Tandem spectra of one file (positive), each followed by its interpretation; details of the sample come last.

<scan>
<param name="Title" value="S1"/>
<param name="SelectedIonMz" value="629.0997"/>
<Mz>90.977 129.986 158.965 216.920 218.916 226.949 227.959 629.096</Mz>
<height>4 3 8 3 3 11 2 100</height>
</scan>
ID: Likely inorganic or metal-containing ion. Confidence 0.80. tR 643 s.

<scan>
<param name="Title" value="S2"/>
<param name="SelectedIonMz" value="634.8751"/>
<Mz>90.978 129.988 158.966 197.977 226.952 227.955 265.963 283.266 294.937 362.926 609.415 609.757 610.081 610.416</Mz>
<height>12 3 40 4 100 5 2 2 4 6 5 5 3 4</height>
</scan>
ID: Likely inorganic or metal-containing ion. Confidence 0.80. tR 631 s.

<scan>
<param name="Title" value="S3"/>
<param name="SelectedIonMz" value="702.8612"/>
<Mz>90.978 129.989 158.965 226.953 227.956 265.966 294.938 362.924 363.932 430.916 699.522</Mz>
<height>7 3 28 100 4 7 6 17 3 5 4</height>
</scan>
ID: Reads as salt cluster ion (C7H14O21P2Na9+). This scan alone may not settle the call. Confidence 0.74. tR 624 s.

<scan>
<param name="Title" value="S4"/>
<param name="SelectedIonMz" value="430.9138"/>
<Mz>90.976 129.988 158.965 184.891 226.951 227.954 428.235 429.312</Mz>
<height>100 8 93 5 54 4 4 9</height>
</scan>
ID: Reads as salt cluster ion (C6H6O12Na7+). Confidence 0.84. tR 618 s.

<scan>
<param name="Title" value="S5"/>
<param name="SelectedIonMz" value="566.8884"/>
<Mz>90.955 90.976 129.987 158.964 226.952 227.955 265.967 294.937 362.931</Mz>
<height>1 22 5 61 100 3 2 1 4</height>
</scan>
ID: Likely inorganic or metal-containing ion. Confidence 0.80. tR 639 s.

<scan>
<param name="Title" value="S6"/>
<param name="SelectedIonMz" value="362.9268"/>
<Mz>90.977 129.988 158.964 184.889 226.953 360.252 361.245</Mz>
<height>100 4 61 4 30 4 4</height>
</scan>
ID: Likely inorganic or metal-containing ion. Confidence 0.80. tR 627 s.

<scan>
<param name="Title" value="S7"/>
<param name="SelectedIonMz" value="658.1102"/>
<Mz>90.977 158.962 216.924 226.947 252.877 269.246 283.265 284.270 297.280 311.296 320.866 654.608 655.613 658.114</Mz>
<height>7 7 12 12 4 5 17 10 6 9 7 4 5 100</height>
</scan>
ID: Likely inorganic or metal-containing ion. Confidence 0.65. tR 632 s.

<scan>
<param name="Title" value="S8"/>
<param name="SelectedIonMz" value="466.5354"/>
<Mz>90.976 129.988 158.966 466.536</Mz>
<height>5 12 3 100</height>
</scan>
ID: Likely inorganic or metal-containing ion. Confidence 0.80. tR 614 s.

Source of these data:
Organism: Mus musculus
Mass spectrometer: impact
Preparation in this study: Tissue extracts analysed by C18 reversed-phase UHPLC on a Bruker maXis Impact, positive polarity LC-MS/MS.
Treatment: Candida colonization
Method: C18 RP-UHPLC positive maXis Impact
Material: cervix
Accession: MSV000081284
